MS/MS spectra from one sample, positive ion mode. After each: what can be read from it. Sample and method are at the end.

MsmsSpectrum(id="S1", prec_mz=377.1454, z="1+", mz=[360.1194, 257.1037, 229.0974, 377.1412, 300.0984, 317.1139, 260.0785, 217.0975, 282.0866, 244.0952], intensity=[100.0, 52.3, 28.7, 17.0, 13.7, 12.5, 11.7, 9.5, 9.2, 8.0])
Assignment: Likely Riboflavin, Cc1cc2nc3c(=O)[nH]c(=O)nc-3n(CC(O)C(O)C(O)CO)c2cc1C (C17H20N4O6, [M+H]+). Class: Pteridines and derivatives. Eluted at 448 s.
Chance of each structure for C17H20N4O6 [M+H]+: 0.83 Riboflavin, Cc1cc2nc3c(=O)[nH]c(=O)nc-3n(CC(O)C(O)C(O)CO)c2cc1C | 0.17 not listed
Peaks: 360.1194 = C17H18N3O6+ (NH3 lost) | 317.1139 = C16H17N2O5+ (CH4N2O lost) | 300.0984 = C15H14N3O4+ (C2H7NO2 lost) | 282.0866 = C15H12N3O3+ (C2H9NO3 lost) | 260.0785 = C13H12N2O4+• | 257.1037 = C13H13N4O2+ | 229.0974 = C13H13N2O2+ | 217.0975 = C12H13N2O2+

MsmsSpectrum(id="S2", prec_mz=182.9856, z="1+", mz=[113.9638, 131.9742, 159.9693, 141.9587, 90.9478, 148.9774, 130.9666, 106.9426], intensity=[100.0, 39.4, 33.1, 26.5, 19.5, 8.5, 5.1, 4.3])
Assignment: Reads as inorganic or metal-containing ion. Eluted at 448 s.

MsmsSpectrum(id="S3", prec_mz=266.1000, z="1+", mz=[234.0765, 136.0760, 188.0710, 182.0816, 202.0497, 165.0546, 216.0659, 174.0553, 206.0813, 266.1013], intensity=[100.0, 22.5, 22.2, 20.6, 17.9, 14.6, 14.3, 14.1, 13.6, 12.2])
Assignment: Tentative composition C13H16NO5+. Eluted at 448 s.
Peaks: 266.1013 = C13H16NO5+ precursor | 234.0765 = C12H12NO4+ (CH4O lost) | 216.0659 = C12H10NO3+ (CH6O2 lost) | 206.0813 = C11H12NO3+ (C2H4O2 lost) | 202.0497 = C11H8NO3+ (C2H8O2 lost) | 188.0710 = C11H10NO2+ (C2H6O3 lost) | 182.0816 = C9H12NO3+ (C4H4O2 lost) | 174.0553 = C10H8NO2+ (C3H8O3 lost) | 165.0546 = C9H9O3+ | 136.0760 = C8H10NO+

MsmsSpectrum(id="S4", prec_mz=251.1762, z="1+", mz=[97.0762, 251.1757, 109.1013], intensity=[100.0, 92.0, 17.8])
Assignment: Tentative composition C14H23N2O2+. Eluted at 449 s.
Chance of each structure for C14H22N2O2 [M+H]+: 0.14 Ornilactam A, CC(C)CC=CC=CC(=O)NC1CCCNC1=O | 0.06 CCc1nccn1C1CC(CC)CCC1C(=O)O | 0.03 9-(3,5-dimethylpyrazol-1-yl)-9-oxononanal, Cc1cc(C)n(C(=O)CCCCCCCC=O)n1 | 0.77 not listed
Peaks: 251.1757 = C14H23N2O2+ precursor | 109.1013 = C8H13+ | 97.0762 = C5H9N2+

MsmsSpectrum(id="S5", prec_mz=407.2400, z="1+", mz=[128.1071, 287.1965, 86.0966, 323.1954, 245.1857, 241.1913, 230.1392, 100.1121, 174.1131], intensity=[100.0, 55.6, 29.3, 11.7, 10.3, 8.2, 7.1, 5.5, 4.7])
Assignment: Precursor loses C6H10O5 to 245.1857. Fragments with one fitting formula: 100.1121 C6H14N+, 86.0966 C5H12N+. Possible markers: 86.0966 (leucine or isoleucine immonium). Candidate ion formulas, none certain: C18H35N2O8+, score 0.33. Eluted at 450 s.

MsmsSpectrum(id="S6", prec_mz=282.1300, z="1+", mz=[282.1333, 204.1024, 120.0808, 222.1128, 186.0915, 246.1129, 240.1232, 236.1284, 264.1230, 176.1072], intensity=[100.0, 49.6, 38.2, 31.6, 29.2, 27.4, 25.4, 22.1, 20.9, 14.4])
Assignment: Fragments with one fitting formula: 120.0808 C8H10N+. Possible markers: 120.0808 (phenylalanine immonium). Eluted at 451 s.

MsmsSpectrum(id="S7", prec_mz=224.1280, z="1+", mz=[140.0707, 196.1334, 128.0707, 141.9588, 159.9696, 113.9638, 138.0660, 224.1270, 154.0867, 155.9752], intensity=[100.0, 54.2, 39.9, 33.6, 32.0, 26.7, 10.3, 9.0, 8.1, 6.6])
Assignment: Tentative composition C12H18NO3+. Eluted at 454 s.
Peaks: 224.1270 = C12H18NO3+ precursor | 196.1334 = C11H18NO2+ (CO lost) | 154.0867 = C8H12NO2+ (C4H6O lost) | 140.0707 = C7H10NO2+ (C5H8O lost) | 128.0707 = C6H10NO2+ (C6H8O lost)

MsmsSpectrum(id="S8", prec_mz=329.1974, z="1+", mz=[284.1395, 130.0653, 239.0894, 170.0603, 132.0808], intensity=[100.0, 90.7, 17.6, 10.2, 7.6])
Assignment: Precursor loses C2H7N to 284.1395. Candidate ion formulas, none certain: C18H25N4O2+, score 0.78. Top candidate: [M+H]+ of C18H24N4O2. If C18H25N4O2+: fragment formulas: 284.1395 C16H18N3O2+, 170.0603 C11H8NO+, 132.0808 C9H10N+, 130.0653 C9H8N+. Eluted at 456 s.

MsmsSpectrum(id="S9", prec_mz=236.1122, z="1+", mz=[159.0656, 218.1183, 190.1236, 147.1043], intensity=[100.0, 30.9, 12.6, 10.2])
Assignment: [M+NH4]+ of C9H14O6; probably triacetin, CC(=O)OCC(COC(C)=O)OC(C)=O or a near isomer. Eluted at 459 s.
Chance of each structure for C9H14O6 [M+NH4]+: 0.40 triacetin, CC(=O)OCC(COC(C)=O)OC(C)=O | 0.04 1,1-diacetyloxypropan-2-yl acetate, CC(=O)OC(C)C(OC(C)=O)OC(C)=O | 0.56 not listed
Peaks: 159.0656 = C7H11O4+ (C2H7NO2 lost)

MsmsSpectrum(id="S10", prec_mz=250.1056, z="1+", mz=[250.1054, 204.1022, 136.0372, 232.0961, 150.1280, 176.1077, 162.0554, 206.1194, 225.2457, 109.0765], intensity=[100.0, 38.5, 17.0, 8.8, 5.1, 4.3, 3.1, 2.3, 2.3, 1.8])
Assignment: The ion is C11H17NNaO4+. Another ion of the same compound would help confirm this. Eluted at 464 s.

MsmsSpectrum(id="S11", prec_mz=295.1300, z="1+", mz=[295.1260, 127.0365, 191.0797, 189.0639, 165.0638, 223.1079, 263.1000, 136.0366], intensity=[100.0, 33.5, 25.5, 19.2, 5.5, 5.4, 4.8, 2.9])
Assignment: Not annotated. Eluted at 466 s.

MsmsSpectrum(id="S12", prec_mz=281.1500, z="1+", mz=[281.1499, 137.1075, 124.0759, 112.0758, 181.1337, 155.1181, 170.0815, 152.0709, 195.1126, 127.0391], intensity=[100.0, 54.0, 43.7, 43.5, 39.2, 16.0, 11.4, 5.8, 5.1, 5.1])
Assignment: Candidate ion formulas, none certain: C14H21N2O4+, score 0.65. Top candidate: [M+H]+ of C14H20N2O4. If C14H21N2O4+: main product ions: 195.1126 C10H15N2O2+, 181.1337 C10H17N2O+, 170.0815 C8H12NO3+, 155.1181 C8H15N2O+, 152.0709 C8H10NO2+, 137.1075 C8H13N2+, 127.0391 C6H7O3+, 124.0759 C7H10NO+, 112.0758 C6H10NO+. Eluted at 471 s.

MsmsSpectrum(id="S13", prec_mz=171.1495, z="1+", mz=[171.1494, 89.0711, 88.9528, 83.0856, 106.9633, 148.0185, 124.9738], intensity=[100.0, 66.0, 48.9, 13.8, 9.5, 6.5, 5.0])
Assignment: Likely formula C9H18N2O ([M+H]+, ion C9H19N2O+). This scan alone may not settle the call. Eluted at 475 s.
Peaks: 171.1494 = C9H19N2O+ precursor | 89.0711 = C3H9N2O+ (C6H10 lost) | 83.0856 = C6H11+ (C3H8N2O lost)

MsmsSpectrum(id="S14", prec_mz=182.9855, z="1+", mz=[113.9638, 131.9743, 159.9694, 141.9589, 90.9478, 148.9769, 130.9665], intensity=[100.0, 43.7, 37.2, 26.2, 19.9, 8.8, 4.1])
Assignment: Reads as inorganic or metal-containing ion. Eluted at 483 s.

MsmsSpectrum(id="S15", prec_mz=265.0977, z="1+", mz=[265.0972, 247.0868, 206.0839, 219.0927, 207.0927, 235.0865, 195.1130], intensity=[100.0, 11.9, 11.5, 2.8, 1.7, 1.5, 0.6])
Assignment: Likely Perlolyrine, OCc1ccc(-c2nccc3c2[nH]c2ccccc23)o1 (C16H12N2O2, [M+H]+). Eluted at 484 s.
Chance of each structure for C16H12N2O2 [M+H]+: 0.72 Perlolyrine, OCc1ccc(-c2nccc3c2[nH]c2ccccc23)o1 | 0.28 not listed
Peaks: 265.0972 = C16H13N2O2+ precursor | 247.0868 = C16H11N2O+ (H2O lost) | 235.0865 = C15H11N2O+ (CH2O lost) | 219.0927 = C15H11N2+ (CH2O2 lost) | 207.0927 = C14H11N2+ (C2H2O2 lost) | 206.0839 = C14H10N2+•

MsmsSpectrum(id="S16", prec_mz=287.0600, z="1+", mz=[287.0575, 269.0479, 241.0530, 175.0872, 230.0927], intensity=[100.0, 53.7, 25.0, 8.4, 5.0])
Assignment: Tentative composition C15H12ClN2O2+. Eluted at 484 s.
Peaks: 287.0575 = C15H12ClN2O2+ precursor | 269.0479 = C15H10ClN2O+ (H2O lost) | 241.0530 = C14H10ClN2+ (CH2O2 lost)

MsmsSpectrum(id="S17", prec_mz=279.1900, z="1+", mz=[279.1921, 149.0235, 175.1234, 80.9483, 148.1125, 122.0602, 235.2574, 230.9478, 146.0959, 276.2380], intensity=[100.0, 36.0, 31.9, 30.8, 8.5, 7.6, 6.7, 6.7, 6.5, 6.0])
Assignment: Fragments with one fitting formula: 148.1125 C10H14N+, 146.0959 C10H12N+. Eluted at 493 s.

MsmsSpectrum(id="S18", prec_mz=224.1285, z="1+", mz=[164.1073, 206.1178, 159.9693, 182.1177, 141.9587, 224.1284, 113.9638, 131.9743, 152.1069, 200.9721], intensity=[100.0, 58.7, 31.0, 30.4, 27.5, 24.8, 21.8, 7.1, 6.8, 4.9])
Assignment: Tentative composition C12H18NO3+. Eluted at 494 s.
Peaks: 224.1284 = C12H18NO3+ precursor | 206.1178 = C12H16NO2+ (H2O lost) | 182.1177 = C10H16NO2+ (C2H2O lost) | 164.1073 = C10H14NO+ (C2H4O2 lost) | 152.1069 = C9H14NO+ (C3H4O2 lost)

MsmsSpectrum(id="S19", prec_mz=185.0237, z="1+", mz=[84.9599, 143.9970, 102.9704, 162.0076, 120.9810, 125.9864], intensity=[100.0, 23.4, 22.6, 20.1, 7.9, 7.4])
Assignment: Reads as calcium adduct ion (CaC5H9N2O3+). Eluted at 495 s.

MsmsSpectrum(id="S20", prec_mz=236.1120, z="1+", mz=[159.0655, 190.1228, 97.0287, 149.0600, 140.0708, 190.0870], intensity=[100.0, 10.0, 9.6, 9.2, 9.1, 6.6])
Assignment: Tentative composition C9H18NO6+. This scan alone may not settle the call. Eluted at 498 s.
Chance of each structure for C9H14O6 [M+NH4]+: 0.34 triacetin, CC(=O)OCC(COC(C)=O)OC(C)=O | 0.66 not listed
Peaks: 159.0655 = C7H11O4+ (C2H7NO2 lost) | 97.0287 = C5H5O2+

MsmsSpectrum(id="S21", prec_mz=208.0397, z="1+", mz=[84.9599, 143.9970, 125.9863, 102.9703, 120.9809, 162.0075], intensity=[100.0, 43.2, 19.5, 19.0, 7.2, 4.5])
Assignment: Reads as calcium adduct ion (CaC7H10N3O2+). Eluted at 502 s.

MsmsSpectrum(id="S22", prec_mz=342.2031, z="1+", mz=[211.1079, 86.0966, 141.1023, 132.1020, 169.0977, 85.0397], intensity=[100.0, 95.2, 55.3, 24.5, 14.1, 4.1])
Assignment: Tentative composition C16H28N3O5+. Eluted at 507 s.
Peaks: 211.1079 = C10H15N2O3+ | 169.0977 = C8H13N2O2+ | 141.1023 = C7H13N2O+ | 132.1020 = C6H14NO2+ | 86.0966 = C5H12N+ | 85.0397 = C3H5N2O+

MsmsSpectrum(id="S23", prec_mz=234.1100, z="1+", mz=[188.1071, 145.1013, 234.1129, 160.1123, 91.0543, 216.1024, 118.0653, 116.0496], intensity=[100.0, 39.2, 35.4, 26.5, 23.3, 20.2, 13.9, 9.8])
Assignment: Likely formula C13H15NO3 ([M+H]+, ion C13H16NO3+). Eluted at 508 s.
Peaks: 234.1129 = C13H16NO3+ precursor | 216.1024 = C13H14NO2+ (H2O lost) | 188.1071 = C12H14NO+ (CH2O2 lost) | 160.1123 = C11H14N+ (C2H2O3 lost) | 145.1013 = C11H13+ (C2H3NO3 lost) | 118.0653 = C8H8N+ | 116.0496 = C8H6N+ | 91.0543 = C7H7+

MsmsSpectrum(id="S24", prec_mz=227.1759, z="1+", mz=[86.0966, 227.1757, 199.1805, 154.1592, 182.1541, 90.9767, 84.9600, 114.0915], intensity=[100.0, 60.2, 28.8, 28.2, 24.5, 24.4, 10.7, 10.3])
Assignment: Likely formula C12H22N2O2 ([M+H]+, ion C12H23N2O2+). Class: Carboxylic acids and derivatives. Eluted at 509 s.
Chance of each structure for C12H22N2O2 [M+H]+: 0.44 Cyclo(L-leucyl-leucyl), CC(C)CC1NC(=O)C(CC(C)C)NC1=O | 0.10 Cyclo-(Leu-Ile), CCC(C)C1N=C(O)C(CC(C)C)N=C1O | 0.06 cyclo(L-isoleucyl-isoleucyl), CCC(C)C1NC(=O)C(C(C)CC)NC1=O | 0.40 not listed
Peaks: 227.1757 = C12H23N2O2+ precursor | 199.1805 = C11H23N2O+ (CO lost) | 182.1541 = C11H20NO+ (CH3NO lost) | 154.1592 = C10H20N+ (C2H3NO2 lost) | 114.0915 = C6H12NO+ | 86.0966 = C5H12N+

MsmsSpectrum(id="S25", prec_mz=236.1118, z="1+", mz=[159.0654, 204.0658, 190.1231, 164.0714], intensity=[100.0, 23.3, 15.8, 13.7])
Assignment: Candidate ion formulas, none certain: C9H18NO6+, score 0.20. Eluted at 520 s.

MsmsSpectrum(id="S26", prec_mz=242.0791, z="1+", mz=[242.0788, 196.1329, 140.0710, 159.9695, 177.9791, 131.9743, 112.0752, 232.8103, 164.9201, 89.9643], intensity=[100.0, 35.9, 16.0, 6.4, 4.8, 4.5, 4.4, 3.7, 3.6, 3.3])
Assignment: The ion is C12H13NNaO3+. Another ion of the same compound would help confirm this. Eluted at 522 s.

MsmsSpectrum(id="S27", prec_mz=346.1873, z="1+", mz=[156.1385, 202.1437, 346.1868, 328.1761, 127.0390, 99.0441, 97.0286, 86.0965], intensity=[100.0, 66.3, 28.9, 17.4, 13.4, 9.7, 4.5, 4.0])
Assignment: Tentative composition C16H28NO7+. Eluted at 525 s.
Peaks: 346.1868 = C16H28NO7+ precursor | 328.1761 = C16H26NO6+ (H2O lost) | 202.1437 = C10H20NO3+ | 156.1385 = C9H18NO+ | 127.0390 = C6H7O3+ | 99.0441 = C5H7O2+ | 97.0286 = C5H5O2+ | 86.0965 = C5H12N+

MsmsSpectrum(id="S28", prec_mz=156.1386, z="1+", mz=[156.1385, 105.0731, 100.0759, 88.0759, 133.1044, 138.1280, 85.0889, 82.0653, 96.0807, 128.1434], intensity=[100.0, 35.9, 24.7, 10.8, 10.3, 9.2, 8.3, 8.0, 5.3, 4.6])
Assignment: Likely formula C9H17NO ([M+H]+, ion C9H18NO+). Eluted at 525 s.
Peaks: 156.1385 = C9H18NO+ precursor | 138.1280 = C9H16N+ (H2O lost) | 128.1434 = C8H18N+ (CO lost) | 100.0759 = C5H10NO+ (C4H8 lost) | 96.0807 = C6H10N+ (C3H8O lost) | 88.0759 = C4H10NO+ (C5H8 lost) | 82.0653 = C5H8N+ (C4H10O lost)

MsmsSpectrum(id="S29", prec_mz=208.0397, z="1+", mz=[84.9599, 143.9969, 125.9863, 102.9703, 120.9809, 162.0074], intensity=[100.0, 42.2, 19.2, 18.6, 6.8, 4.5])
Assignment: Reads as calcium adduct ion (CaC7H10N3O2+). Eluted at 528 s.

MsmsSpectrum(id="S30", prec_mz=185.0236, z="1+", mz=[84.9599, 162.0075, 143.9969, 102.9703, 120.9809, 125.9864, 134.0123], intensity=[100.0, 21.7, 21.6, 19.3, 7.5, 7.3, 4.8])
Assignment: Reads as calcium adduct ion (CaC5H9N2O3+). Eluted at 530 s.

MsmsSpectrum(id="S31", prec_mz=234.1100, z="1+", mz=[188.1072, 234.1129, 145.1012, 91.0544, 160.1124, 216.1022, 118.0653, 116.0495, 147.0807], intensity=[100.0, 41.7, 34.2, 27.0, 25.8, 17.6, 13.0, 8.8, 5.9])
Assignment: Likely formula C13H15NO3 ([M+H]+, ion C13H16NO3+). Eluted at 532 s.
Peaks: 234.1129 = C13H16NO3+ precursor | 216.1022 = C13H14NO2+ (H2O lost) | 188.1072 = C12H14NO+ (CH2O2 lost) | 160.1124 = C11H14N+ (C2H2O3 lost) | 147.0807 = C10H11O+ (C3H5NO2 lost) | 145.1012 = C11H13+ (C2H3NO3 lost) | 118.0653 = C8H8N+ | 116.0495 = C8H6N+ | 91.0544 = C7H7+

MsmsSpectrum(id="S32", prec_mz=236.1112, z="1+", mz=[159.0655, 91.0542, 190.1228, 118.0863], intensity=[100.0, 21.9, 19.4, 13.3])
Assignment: Likely triacetin, CC(=O)OCC(COC(C)=O)OC(C)=O (C9H14O6, [M+NH4]+). Eluted at 546 s.
Chance of each structure for C9H14O6 [M+NH4]+: 0.85 triacetin, CC(=O)OCC(COC(C)=O)OC(C)=O | 0.04 1,1-diacetyloxypropan-2-yl acetate, CC(=O)OC(C)C(OC(C)=O)OC(C)=O | 0.11 not listed
Peaks: 159.0655 = C7H11O4+ (C2H7NO2 lost) | 91.0542 = C7H7+

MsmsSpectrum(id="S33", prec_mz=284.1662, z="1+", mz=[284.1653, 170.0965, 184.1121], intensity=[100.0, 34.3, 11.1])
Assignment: Tentative composition C18H22NO2+. Eluted at 547 s.
Peaks: 284.1653 = C18H22NO2+ precursor | 184.1121 = C13H14N+ | 170.0965 = C12H12N+

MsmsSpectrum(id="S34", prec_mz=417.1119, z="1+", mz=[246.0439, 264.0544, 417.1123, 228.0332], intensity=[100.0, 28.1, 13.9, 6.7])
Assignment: Candidate ion formulas, none certain: C20H21N2O6S+, score 0.47. Eluted at 560 s.

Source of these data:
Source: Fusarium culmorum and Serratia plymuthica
Acquired on: Q-Exactive
Preparation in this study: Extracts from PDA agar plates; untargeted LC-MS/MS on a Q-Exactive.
Treatment: co-culture interaction zone
Medium: PDA agar
Study: Fusarium - Serratia Interaction
Keywords: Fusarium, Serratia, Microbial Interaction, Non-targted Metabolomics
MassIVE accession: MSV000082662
